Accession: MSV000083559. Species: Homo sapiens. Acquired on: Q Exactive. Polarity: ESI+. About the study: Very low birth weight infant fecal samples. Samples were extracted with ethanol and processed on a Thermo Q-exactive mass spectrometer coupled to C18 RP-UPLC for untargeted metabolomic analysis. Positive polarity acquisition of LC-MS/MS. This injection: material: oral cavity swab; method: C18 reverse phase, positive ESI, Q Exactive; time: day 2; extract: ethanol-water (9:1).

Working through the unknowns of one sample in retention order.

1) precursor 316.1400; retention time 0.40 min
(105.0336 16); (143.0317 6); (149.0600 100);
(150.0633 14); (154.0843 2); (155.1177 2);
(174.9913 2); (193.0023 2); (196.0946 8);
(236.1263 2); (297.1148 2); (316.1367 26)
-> Formula: undetermined. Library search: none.

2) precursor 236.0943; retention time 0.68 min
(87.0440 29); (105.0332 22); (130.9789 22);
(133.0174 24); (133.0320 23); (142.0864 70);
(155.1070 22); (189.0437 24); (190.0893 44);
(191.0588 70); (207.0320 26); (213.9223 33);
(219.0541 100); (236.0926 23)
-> Losses from the precursor: CH2O2 to 190.0893. By mass alone: 155.1070 C9H15O2+, 87.0440 C4H7O2+. Formula: undetermined. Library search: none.

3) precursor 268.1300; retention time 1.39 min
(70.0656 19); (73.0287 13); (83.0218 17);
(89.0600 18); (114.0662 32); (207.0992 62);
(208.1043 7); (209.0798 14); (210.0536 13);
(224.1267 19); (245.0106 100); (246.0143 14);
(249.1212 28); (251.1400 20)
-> By mass alone: 89.0600 C4H9O2+, 73.0287 C3H5O2+, 70.0656 C4H8N+. Formula: undetermined. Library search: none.

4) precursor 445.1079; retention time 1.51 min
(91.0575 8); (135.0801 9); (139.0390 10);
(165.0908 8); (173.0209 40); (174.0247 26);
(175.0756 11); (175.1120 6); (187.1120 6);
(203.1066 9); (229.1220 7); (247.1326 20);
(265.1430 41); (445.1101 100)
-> Formula: undetermined. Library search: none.

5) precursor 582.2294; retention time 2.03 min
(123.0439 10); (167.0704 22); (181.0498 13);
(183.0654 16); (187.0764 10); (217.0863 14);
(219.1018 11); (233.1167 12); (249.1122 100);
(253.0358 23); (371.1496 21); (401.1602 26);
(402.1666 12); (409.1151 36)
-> Losses from the precursor: C6H12O6 to 402.1666. Candidate ion formulas, none certain: C24H41NO13P+, score 0.09. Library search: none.

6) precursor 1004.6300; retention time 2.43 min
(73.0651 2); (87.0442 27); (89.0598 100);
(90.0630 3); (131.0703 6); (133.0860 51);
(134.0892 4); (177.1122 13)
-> By mass alone: 89.0598 C4H9O2+, 87.0442 C4H7O2+. Formula: undetermined. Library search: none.

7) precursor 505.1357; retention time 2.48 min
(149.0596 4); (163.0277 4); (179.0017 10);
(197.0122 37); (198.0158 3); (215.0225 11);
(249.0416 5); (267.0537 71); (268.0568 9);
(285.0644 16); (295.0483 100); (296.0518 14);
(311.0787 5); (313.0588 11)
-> Candidate ion formulas, none certain: C21H29O12S+, score 0.12. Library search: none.

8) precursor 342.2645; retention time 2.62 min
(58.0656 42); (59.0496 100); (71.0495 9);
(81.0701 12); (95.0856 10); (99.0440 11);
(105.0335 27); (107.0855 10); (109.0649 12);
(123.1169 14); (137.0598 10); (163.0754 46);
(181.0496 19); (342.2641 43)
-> Ion formula probably C19H36NO4+.
Peaks:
  342.2641 = C19H36NO4+ precursor
  163.0754 = C10H11O2+
  137.0598 = C8H9O2+
  123.1169 = C9H15+
  109.0649 = C7H9O+
  107.0855 = C8H11+
  105.0335 = C7H5O+
  99.0440 = C5H7O2+
  95.0856 = C7H11+
  81.0701 = C6H9+
  71.0495 = C4H7O+
  59.0496 = C3H7O+
  58.0656 = C3H8N+
